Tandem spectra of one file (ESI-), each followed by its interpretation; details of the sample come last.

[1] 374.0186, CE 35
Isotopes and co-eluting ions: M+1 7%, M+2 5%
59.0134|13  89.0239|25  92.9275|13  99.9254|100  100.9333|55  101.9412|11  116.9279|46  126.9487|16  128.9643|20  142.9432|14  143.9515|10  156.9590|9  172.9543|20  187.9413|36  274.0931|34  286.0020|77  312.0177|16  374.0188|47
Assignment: Likely inorganic or metal-containing ion. Retention time: 2.9 min.

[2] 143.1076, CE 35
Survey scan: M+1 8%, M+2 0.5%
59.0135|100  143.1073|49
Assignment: C8H15O2-; most likely C8H16O2 as [M-H]-. No structure assigned. This scan alone may not settle the call. Retention time: 2.9 min.
Chance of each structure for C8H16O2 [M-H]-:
  Hexyl acetate, CCCCCCOC(C)=O, p=0.22
  something else, p=0.78
Peak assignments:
  143.1073: precursor
  59.0135: C2H3O2- (C6H12 lost)

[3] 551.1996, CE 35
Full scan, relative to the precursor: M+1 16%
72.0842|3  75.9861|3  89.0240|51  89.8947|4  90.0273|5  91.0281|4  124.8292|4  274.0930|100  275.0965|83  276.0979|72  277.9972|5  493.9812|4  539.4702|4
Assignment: Tentative composition C22H33N2O14-. The selected precursor is its M+2 isotope peak. Retention time: 2.9 min.

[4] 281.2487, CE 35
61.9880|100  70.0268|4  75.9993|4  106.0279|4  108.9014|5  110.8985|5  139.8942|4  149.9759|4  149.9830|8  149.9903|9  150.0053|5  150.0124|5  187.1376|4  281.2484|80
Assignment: Tentative composition C18H33O2-. Much of the strong signal is not assigned to this ion. The spectrum may be mixed. Retention time: 2.9 min.

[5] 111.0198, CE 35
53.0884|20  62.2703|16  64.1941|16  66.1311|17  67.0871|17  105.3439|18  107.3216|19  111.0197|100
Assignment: The ion is C4H3N2O2-. This scan alone may not settle the call. Much of the strong signal is not assigned to this ion. The spectrum may be mixed. Retention time: 2.8 min.

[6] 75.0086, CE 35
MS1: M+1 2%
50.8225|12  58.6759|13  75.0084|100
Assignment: The ion is C2H3O3-. This scan alone may not settle the call. Retention time: 3.0 min.

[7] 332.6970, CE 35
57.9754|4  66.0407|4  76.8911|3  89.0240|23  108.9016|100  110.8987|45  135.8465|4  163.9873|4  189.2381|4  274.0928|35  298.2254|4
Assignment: Likely inorganic or metal-containing ion. The spectrum may be mixed. Retention time: 2.9 min.

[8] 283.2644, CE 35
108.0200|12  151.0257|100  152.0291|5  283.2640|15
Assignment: Tentative composition C18H35O2-. Much of the strong signal is not assigned to this ion. The spectrum may be mixed. Retention time: 3.0 min.

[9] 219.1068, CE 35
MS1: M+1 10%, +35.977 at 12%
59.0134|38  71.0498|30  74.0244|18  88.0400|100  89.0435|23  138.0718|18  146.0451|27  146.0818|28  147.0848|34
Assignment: [M-H]- of C9H17NO5; best candidate, uncertain: pantothenic acid, CC(C)(CO)C(O)C(=O)NCCC(=O)O. The selected precursor is its M+1 isotope peak. Retention time: 3.0 min.

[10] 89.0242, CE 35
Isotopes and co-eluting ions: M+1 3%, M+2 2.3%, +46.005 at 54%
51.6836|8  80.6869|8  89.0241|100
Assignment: The ion is C3H5O3-. This scan alone may not settle the call. Retention time: 2.9 min.

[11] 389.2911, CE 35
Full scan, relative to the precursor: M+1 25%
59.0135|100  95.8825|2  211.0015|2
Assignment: Tentative composition C21H41O6-. Retention time: 3.0 min.
Peak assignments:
  59.0135: C2H3O2-

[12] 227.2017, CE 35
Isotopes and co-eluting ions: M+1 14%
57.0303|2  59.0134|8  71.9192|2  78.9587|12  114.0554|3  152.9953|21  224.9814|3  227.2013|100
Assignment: C14H27O2-; most likely C14H28O2 as [M-H]-. No structure assigned. Retention time: 3.0 min.

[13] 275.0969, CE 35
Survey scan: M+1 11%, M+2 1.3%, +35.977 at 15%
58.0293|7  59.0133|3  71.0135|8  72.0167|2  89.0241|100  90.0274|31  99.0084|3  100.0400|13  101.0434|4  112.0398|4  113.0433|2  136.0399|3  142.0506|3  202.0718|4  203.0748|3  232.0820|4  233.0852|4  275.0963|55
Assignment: C11H16NO7-; most likely C11H17NO7 as [M-H]-. No structure assigned. The selected precursor is its M+1 isotope peak. Retention time: 2.8 min.

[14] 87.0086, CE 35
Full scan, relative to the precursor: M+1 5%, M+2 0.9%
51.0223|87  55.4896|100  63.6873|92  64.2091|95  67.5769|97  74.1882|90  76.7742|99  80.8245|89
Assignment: The ion is C3H3O3-. Another ion of the same compound would help confirm this. Much of the strong signal is not assigned to this ion. Retention time: 3.0 min.

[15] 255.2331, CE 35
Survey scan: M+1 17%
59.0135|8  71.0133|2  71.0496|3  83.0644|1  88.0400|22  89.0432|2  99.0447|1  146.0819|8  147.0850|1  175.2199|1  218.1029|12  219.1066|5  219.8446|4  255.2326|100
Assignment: C16H31O2-; most likely C16H32O2 as [M-H]-. No structure assigned. Retention time: 2.9 min.

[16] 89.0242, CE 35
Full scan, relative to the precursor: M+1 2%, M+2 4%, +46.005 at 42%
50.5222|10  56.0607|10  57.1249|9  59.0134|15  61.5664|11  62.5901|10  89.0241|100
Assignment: Tentative composition C3H5O3-. Another ion of the same compound would help confirm this. Retention time: 3.0 min.

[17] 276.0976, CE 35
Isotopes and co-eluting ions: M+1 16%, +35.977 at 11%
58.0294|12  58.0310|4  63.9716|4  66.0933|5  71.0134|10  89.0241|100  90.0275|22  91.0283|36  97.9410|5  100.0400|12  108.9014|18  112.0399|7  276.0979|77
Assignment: No annotation. Retention time: 2.8 min.

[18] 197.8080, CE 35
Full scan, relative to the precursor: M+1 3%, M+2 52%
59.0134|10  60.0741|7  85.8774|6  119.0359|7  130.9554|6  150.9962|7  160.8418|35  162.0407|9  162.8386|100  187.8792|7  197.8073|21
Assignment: Likely inorganic or metal-containing ion. Retention time: 2.9 min.

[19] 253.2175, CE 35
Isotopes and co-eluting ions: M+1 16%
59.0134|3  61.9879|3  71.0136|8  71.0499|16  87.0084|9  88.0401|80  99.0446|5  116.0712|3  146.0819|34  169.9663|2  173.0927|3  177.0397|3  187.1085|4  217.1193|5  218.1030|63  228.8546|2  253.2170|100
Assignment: The ion is C16H29O2-. Much of the strong signal is not assigned to this ion. Retention time: 3.0 min.

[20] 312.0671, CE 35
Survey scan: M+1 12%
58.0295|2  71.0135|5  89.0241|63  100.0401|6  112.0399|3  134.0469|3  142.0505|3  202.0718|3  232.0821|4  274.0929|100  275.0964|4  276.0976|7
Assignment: C11H17ClNO7-; most likely C11H17NO7 as [M+Cl]-. No structure assigned. The selected precursor is its M+2 isotope peak. Retention time: 2.8 min.

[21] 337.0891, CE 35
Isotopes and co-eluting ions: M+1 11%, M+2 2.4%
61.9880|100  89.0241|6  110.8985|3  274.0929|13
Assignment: Tentative composition C11H17N2O10-. Retention time: 2.8 min.
Peak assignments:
  89.0241: C3H5O3-

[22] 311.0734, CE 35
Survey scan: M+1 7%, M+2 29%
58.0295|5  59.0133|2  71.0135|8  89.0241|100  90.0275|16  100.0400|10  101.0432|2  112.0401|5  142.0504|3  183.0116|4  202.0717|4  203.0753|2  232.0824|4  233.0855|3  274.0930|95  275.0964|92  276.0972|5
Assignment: C11H17ClNO7-; most likely C11H17NO7 as [M+Cl]-. No structure assigned. The selected precursor is its M+1 isotope peak. Retention time: 2.8 min.

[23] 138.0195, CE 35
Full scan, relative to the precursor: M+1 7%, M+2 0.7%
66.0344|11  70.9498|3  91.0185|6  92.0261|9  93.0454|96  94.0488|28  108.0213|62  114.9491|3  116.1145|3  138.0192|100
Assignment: The ion is C6H4NO3-. Retention time: 3.0 min.

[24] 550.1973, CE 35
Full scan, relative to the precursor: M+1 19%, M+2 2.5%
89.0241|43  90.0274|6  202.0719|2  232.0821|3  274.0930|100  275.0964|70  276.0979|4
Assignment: Tentative composition C22H33N2O14-. The selected precursor is its M+1 isotope peak. Retention time: 2.8 min.

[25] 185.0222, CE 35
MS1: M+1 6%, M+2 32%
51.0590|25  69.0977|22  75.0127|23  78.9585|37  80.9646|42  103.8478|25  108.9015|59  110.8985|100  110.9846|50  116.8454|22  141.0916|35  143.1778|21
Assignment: Likely inorganic or metal-containing ion. Retention time: 3.0 min.

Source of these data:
Species: Vibrio cholerae
MS platform: Thermo Fusion Orbitrap
Strain: N16961 background
Material: bacterial cells
Method: hilic neg
Sample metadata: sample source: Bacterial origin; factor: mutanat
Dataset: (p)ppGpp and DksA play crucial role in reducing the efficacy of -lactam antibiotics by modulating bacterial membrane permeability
